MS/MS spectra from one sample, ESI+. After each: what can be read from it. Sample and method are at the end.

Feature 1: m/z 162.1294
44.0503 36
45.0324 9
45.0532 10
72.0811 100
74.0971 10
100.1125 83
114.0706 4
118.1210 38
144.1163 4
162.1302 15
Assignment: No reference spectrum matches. No confident formula. Fragments with one fitting formula: 44.0503 C2H6N+.

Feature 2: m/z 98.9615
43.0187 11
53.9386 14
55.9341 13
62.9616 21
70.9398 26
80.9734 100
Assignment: Reads as inorganic or metal-containing ion.

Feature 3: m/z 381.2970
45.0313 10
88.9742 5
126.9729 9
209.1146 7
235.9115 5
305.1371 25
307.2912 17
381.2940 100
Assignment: Ion formula probably C21H42NaO4+.

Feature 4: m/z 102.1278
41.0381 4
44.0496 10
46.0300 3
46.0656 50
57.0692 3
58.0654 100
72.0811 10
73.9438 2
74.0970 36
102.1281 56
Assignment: Likely Triethylamine, CCN(CC)CC (C6H15N, [M+H]+). Likely class: Organonitrogen compounds.
Ranked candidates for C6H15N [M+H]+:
- Triethylamine, CCN(CC)CC (80%)
- other (20%)
Annotated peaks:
- 41.0381 C3H5+ (loss of C3H11N)
- 44.0496 C2H6N+ (loss of C4H10)
- 46.0656 C2H8N+ (loss of C4H8)
- 58.0654 C3H8N+ (loss of C3H8)
- 72.0811 C4H10N+ (loss of C2H6)
- 74.0970 C4H12N+ (loss of C2H4)
- 102.1281 C6H16N+ precursor

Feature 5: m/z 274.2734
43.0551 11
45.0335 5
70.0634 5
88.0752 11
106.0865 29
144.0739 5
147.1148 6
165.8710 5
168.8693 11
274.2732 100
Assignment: Ion formula C16H36NO2+; adduct and structure open.

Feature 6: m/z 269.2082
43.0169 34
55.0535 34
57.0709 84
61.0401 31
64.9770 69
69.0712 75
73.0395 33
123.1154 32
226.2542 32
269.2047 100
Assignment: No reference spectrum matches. No confident formula. Fragments with one fitting formula: 55.0535 C4H7+, 43.0169 C2H3O+.

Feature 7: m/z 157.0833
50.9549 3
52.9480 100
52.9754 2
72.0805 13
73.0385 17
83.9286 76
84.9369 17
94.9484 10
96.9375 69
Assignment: Reads as inorganic or metal-containing ion.

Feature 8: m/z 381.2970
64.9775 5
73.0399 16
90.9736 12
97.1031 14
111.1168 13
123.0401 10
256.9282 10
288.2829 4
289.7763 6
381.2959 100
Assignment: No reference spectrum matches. No confident formula. Fragments with one fitting formula: 111.1168 C8H15+, 73.0399 C2H5N2O+.

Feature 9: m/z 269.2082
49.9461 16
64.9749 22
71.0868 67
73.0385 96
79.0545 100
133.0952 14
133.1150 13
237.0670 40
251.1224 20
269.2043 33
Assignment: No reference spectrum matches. No confident formula.

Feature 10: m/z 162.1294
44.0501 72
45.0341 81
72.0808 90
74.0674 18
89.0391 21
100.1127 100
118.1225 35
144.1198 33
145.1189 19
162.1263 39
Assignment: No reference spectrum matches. No confident formula. Mass differences fit H2O to 144.1198. Fragments with one fitting formula: 89.0391 C7H5+, 72.0808 C4H10N+, 44.0501 C2H6N+.

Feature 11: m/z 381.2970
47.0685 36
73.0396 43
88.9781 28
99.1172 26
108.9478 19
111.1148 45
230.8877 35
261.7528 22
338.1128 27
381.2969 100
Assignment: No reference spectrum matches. No confident formula. Fragments with one fitting formula: 99.1172 C7H15+, 73.0396 C2H5N2O+.

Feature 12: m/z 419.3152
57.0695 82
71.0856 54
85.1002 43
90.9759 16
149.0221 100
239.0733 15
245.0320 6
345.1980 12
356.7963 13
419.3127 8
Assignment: Ion formula probably C26H43O4+. The call may need more than this one scan.
Annotated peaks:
- 57.0695 C4H9+
- 71.0856 C5H11+
- 85.1002 C6H13+
- 149.0221 C8H5O3+
- 419.3127 C26H43O4+ precursor

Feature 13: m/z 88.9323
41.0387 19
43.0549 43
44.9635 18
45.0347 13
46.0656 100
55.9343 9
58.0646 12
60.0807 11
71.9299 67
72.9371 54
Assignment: Likely iron adduct ion: FeHO2+.

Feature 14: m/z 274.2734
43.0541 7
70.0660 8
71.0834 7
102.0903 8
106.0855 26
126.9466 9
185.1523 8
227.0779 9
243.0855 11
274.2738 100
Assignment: Ion formula C16H36NO2+; adduct and structure open.

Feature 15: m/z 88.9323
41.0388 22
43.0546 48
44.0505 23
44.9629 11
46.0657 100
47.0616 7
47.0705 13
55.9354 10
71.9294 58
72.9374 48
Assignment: Likely iron adduct ion: FeHO2+.

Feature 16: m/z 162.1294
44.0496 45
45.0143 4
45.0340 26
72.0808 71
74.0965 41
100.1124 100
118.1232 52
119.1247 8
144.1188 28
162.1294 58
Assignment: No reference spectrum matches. No confident formula. Mass differences fit H2O to 144.1188. Fragments with one fitting formula: 100.1124 C6H14N+, 74.0965 C4H12N+, 72.0808 C4H10N+, 44.0496 C2H6N+.

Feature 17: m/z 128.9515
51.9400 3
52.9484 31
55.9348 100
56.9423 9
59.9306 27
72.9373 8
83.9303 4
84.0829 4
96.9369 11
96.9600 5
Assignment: Reads as inorganic or metal-containing ion.

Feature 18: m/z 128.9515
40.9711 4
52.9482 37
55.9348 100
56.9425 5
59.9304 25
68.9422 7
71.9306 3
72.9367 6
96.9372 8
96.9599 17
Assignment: Reads as inorganic or metal-containing ion.

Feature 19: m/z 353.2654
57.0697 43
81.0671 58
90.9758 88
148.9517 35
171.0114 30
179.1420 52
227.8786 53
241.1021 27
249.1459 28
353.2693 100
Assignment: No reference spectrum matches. No confident formula. Fragments with one fitting formula: 57.0697 C4H9+.

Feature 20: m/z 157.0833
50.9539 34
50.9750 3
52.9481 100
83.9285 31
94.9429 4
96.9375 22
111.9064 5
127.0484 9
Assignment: Reads as inorganic or metal-containing ion.

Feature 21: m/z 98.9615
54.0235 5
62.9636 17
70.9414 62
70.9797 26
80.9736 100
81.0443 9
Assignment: Reads as inorganic or metal-containing ion.

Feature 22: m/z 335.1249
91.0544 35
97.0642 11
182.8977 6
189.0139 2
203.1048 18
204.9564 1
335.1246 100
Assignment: Tentatively Benzyl butyl phthalate, CCCCOC(=O)c1ccccc1C(=O)OCc1ccccc1 or a related isomer (C19H20O4, [M+Na]+). Likely class: Benzene and substituted derivatives.
Ranked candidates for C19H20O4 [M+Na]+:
- Benzyl butyl phthalate, CCCCOC(=O)c1ccccc1C(=O)OCc1ccccc1 (52%)
- other (48%)
Annotated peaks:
- 91.0544 C7H7+
- 97.0642 C6H9O+
- 203.1048 C11H16NaO2+
- 335.1246 C19H20NaO4+ precursor

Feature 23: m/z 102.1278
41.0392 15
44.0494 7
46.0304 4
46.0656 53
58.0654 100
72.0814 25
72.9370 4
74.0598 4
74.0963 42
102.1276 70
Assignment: Likely Triethylamine, CCN(CC)CC (C6H15N, [M+H]+). Likely class: Organonitrogen compounds.
Ranked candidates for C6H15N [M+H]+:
- Triethylamine, CCN(CC)CC (80%)
- other (20%)
Annotated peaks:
- 41.0392 C3H5+ (loss of C3H11N)
- 44.0494 C2H6N+ (loss of C4H10)
- 46.0656 C2H8N+ (loss of C4H8)
- 58.0654 C3H8N+ (loss of C3H8)
- 72.0814 C4H10N+ (loss of C2H6)
- 74.0963 C4H12N+ (loss of C2H4)
- 102.1276 C6H16N+ precursor

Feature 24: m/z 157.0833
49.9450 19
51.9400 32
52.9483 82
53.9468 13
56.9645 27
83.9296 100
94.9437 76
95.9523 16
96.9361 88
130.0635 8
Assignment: Reads as inorganic or metal-containing ion.

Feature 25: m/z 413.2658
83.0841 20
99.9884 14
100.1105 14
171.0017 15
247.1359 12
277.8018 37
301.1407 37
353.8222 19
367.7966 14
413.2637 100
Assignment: Ion C24H38NaO4+, likely [M+Na]+ of C24H38O4; structure open.

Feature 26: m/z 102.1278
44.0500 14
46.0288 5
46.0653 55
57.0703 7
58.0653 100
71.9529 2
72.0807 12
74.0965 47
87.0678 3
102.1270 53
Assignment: Likely Triethylamine, CCN(CC)CC (C6H15N, [M+H]+).
Ranked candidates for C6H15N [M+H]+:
- Triethylamine, CCN(CC)CC (80%)
- other (20%)
Annotated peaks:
- 44.0500 C2H6N+ (loss of C4H10)
- 46.0653 C2H8N+ (loss of C4H8)
- 57.0703 C4H9+ (loss of C2H7N)
- 58.0653 C3H8N+ (loss of C3H8)
- 72.0807 C4H10N+ (loss of C2H6)
- 74.0965 C4H12N+ (loss of C2H4)
- 102.1270 C6H16N+ precursor

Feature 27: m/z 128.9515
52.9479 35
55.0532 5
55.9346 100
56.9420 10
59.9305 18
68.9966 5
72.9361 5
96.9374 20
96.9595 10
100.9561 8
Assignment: Reads as inorganic or metal-containing ion.

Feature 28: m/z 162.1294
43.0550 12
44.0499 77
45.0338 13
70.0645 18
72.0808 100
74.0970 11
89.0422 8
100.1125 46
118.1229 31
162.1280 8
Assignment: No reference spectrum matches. No confident formula. Fragments with one fitting formula: 72.0808 C4H10N+, 44.0499 C2H6N+, 43.0550 C3H7+.

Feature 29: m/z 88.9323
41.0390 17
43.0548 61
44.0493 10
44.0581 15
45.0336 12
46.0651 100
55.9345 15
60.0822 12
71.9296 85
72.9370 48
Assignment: Likely iron adduct ion: FeHO2+.

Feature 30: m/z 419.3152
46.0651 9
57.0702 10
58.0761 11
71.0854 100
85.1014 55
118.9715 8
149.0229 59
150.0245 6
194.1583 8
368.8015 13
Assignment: Ion formula probably C26H43O4+. The call may need more than this one scan.
Annotated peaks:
- 57.0702 C4H9+
- 71.0854 C5H11+
- 85.1014 C6H13+
- 149.0229 C8H5O3+

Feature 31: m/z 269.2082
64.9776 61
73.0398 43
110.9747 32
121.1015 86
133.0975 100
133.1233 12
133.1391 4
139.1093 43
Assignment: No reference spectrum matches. No confident formula.

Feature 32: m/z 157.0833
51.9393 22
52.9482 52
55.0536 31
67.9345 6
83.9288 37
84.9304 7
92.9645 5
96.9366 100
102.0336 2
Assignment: Reads as inorganic or metal-containing ion.

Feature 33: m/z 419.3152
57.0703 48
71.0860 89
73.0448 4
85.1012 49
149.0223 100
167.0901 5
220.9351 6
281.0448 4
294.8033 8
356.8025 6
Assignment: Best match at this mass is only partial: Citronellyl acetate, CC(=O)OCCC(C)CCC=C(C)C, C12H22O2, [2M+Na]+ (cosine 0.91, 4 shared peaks). Formula candidates: C26H43O4+ (score 0.83, explains 56%). Top candidate: [M+H]+ of C26H42O4. Assuming C26H43O4+: peaks explained: 149.0223 C8H5O3+, 85.1012 C6H13+, 71.0860 C5H11+, 57.0703 C4H9+.

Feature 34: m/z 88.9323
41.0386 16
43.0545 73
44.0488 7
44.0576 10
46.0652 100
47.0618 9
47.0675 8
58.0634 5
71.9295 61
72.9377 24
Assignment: Likely iron adduct ion: FeHO2+.

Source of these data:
Organism or sample type: Homo sapiens
MS platform: 6545 Q-TOF LC/MS
Project: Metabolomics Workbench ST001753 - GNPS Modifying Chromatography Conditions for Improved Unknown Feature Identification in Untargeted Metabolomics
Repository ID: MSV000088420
